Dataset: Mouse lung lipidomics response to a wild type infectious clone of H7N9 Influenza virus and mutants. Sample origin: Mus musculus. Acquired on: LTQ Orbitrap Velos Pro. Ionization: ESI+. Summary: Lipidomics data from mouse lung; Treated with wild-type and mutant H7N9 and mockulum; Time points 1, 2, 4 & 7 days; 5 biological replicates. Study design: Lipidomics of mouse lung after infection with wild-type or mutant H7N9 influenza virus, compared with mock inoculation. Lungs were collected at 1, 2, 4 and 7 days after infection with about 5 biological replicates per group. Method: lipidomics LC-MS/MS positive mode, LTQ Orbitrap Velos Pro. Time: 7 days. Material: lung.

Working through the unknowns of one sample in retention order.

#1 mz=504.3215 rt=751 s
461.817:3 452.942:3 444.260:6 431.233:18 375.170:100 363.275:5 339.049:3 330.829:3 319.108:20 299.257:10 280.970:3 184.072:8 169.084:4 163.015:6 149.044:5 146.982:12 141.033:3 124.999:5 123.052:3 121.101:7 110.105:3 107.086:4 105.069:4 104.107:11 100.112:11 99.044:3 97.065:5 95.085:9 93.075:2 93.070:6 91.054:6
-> Tentative composition C29H47NO4P+. Confidence 0.77.
Fragment ions: 431.233 = C25H36O4P+ loss of C4H11N; 375.170 = C21H28O4P+; 319.108 = C17H20O4P+; 184.072 = C5H15NO4P+; 163.015 = C5H8O4P+; 124.999 = C2H6O4P+; 121.101 = C9H13+; 104.107 = C5H14NO+; 100.112 = C6H14N+; 97.065 = C6H9O+; 95.085 = C7H11+; 93.070 = C7H9+; 91.054 = C7H7+
Chance of each structure for C29H43O4P [M+NH4]+: CC(C)(C)c1cc2c(c(C(C)(C)C)c1)OP(=O)(O)Oc1c(cc(C(C)(C)C)cc1C(C)(C)C)C2: 30%; none of these: 70%

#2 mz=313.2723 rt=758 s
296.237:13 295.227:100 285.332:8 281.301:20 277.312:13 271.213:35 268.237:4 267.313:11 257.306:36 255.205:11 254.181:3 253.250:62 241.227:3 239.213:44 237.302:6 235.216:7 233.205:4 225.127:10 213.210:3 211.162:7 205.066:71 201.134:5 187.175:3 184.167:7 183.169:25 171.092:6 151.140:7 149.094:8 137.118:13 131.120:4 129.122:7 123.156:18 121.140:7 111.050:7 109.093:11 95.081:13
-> Tentative composition C19H37O3+. A better scan would help confirm this. Much of the strong signal is not assigned to this ion.

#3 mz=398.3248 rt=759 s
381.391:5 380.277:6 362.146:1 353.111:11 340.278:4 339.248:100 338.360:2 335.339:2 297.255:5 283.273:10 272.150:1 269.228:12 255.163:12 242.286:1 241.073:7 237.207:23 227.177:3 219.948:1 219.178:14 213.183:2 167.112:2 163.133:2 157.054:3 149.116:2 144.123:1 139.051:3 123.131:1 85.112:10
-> Tentative composition C23H44NO4+. Much of the strong signal is not assigned to this ion.

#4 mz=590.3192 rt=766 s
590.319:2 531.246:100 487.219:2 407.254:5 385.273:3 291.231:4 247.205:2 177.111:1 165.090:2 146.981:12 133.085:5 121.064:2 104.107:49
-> Likely the lipid LPC 22:6 (C30H50NO7P, [M+Na]+). Confidence 0.78.
Fragment ions: 590.319 = C30H50NNaO7P+ (precursor); 531.246 = C27H41NaO7P+ loss of C3H9N; 146.981 = C2H5NaO4P+; 104.107 = C5H14NO+

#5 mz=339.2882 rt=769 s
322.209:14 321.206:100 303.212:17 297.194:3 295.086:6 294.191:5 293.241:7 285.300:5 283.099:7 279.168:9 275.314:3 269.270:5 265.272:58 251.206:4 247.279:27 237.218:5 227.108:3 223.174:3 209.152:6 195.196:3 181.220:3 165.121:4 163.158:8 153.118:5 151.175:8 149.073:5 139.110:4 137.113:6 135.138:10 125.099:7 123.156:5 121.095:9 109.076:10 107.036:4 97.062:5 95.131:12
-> Ion formula C21H39O3+; adduct and structure open. A better scan would help confirm this. Much of the strong signal is not assigned to this ion.

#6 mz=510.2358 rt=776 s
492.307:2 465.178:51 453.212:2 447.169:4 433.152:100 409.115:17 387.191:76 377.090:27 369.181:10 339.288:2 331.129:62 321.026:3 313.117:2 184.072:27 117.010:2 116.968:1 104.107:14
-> Precursor loses C2H7N to 465.178. By mass alone: 104.107 C5H14NO+. Formula candidates: C31H32N3O4+ 0.40.

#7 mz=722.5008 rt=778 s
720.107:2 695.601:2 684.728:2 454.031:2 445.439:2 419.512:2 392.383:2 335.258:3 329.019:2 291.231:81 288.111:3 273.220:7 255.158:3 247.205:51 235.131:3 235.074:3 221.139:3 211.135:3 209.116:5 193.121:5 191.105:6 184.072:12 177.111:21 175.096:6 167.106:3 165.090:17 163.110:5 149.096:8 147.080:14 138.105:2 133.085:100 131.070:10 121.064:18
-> Tentatively CCCCCCCCCc1ccc(OCCOCCOCCOCCOCCOCCOCCOCCOCCOCCOCCO)cc1 or a related isomer (C37H68O12, [M+NH4]+). Confidence 0.53.
Fragment ions: 291.231 = C19H31O2+; 273.220 = C19H29O+; 247.205 = C17H27O+; 209.116 = C12H17O3+; 193.121 = C12H17O2+; 184.072 = C9H12O4+•; 177.111 = C8H17O4+; 175.096 = C8H15O4+; 165.090 = C10H13O2+; 163.110 = C11H15O+; 149.096 = C10H13O+; 147.080 = C10H11O+; 133.085 = C6H13O3+; 131.070 = C6H11O3+; 121.064 = C8H9O+
Chance of each structure for C37H68O12 [M+NH4]+: CCCCCCCCCc1ccc(OCCOCCOCCOCCOCCOCCOCCOCCOCCOCCOCCO)cc1: 22%; CCCCCCC(C)(C)c1ccc(OCCOCCOCCOCCOCCOCCOCCOCCOCCOCCOCCO)cc1: 5%; CCC(C)CCC(CC)c1ccc(OCCOCCOCCOCCOCCOCCOCCOCCOCCOCCOCCO)cc1: 5%; CCCCCC(C)(CC)c1ccc(OCCOCCOCCOCCOCCOCCOCCOCCOCCOCCOCCO)cc1: 4%; none of these: 64%

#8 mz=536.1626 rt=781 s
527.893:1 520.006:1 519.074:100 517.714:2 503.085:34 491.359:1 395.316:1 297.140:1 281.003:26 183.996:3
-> Reads as siloxane background ion. A better scan would help confirm this. Confidence 0.93.

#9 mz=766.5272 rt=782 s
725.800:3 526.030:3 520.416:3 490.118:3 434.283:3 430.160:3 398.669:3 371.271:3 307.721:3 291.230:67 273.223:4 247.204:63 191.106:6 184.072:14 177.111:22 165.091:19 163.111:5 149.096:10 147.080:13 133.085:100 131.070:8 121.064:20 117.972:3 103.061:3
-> Tentatively CCCCCCCCCc1ccc(OCCOCCOCCOCCOCCOCCOCCOCCOCCOCCOCCOCCO)cc1 or a related isomer (C39H72O13, [M+NH4]+). Confidence 0.52.
Fragment ions: 291.230 = C19H31O2+; 247.204 = C17H27O+; 191.106 = C12H15O2+; 184.072 = C9H12O4+•; 177.111 = C8H17O4+; 165.091 = C10H13O2+; 163.111 = C11H15O+; 149.096 = C10H13O+; 147.080 = C10H11O+; 133.085 = C6H13O3+; 131.070 = C6H11O3+; 121.064 = C8H9O+
Chance of each structure for C39H72O13 [M+NH4]+: CCCCCCCCCc1ccc(OCCOCCOCCOCCOCCOCCOCCOCCOCCOCCOCCOCCO)cc1: 22%; CCC(C)CCC(CC)c1ccc(OCCOCCOCCOCCOCCOCCOCCOCCOCCOCCOCCOCCO)cc1: 4%; CCCCCCC(C)(C)c1ccc(OCCOCCOCCOCCOCCOCCOCCOCCOCCOCCOCCOCCO)cc1: 3%; none of these: 71%

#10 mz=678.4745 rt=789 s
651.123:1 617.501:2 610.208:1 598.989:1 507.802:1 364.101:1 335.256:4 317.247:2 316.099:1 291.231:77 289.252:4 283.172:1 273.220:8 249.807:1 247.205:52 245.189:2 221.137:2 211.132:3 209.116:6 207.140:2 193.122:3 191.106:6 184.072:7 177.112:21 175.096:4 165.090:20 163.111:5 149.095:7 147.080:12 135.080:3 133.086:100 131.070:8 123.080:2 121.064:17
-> Tentatively CCCCCCCCCc1ccc(OCCOCCOCCOCCOCCOCCOCCOCCOCCOCCO)cc1 or a related isomer (C35H64O11, [M+NH4]+). Confidence 0.53.
Fragment ions: 335.256 = C21H35O3+; 291.231 = C19H31O2+; 289.252 = C20H33O+; 273.220 = C19H29O+; 247.205 = C17H27O+; 209.116 = C12H17O3+; 191.106 = C12H15O2+; 177.112 = C8H17O4+; 175.096 = C8H15O4+; 165.090 = C10H13O2+; 163.111 = C11H15O+; 149.095 = C10H13O+; 147.080 = C10H11O+; 133.086 = C6H13O3+; 131.070 = C6H11O3+; 121.064 = C8H9O+
Chance of each structure for C35H64O11 [M+NH4]+: CCCCCCCCCc1ccc(OCCOCCOCCOCCOCCOCCOCCOCCOCCOCCO)cc1: 18%; CC(C)CC(C)CC(C)c1ccc(OCCOCCOCCOCCOCCOCCOCCOCCOCCOCCO)cc1: 6%; CCC(C)CCC(CC)c1ccc(OCCOCCOCCOCCOCCOCCOCCOCCOCCOCCO)cc1: 6%; CCCCCCC(C)(C)c1ccc(OCCOCCOCCOCCOCCOCCOCCOCCOCCOCCO)cc1: 4%; CC(C)CCCCCCc1ccc(OCCOCCOCCOCCOCCOCCOCCOCCOCCOCCO)cc1: 3%; none of these: 63%

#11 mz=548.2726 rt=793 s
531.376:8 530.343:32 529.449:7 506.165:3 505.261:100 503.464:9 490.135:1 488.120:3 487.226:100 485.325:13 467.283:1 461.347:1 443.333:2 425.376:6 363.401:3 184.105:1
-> Ion formula C27H44NNaO7P+; adduct and structure open. A better scan would help confirm this.

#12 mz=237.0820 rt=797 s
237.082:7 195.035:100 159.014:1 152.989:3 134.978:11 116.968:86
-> Reads as calcium adduct ion (CaC8H21O3S+). Confidence 0.93.

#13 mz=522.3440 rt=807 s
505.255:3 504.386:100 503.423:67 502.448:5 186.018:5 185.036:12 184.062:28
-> Tentative composition C26H51NO7P+. What was isolated is the M+2 isotope of that ion.

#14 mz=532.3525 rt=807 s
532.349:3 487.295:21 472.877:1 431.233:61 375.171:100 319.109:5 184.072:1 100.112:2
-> Precursor loses C2H7N to 487.295. Formula candidates: C31H51NO4P+ 0.27.

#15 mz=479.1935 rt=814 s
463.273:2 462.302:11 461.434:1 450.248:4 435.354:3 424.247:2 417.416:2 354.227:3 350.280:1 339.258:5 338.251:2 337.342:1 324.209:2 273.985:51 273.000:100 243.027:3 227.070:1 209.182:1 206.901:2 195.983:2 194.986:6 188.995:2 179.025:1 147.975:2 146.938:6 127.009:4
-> Tentative composition C21H37O8P2+. A better scan would help confirm this. Much of the strong signal is not assigned to this ion.
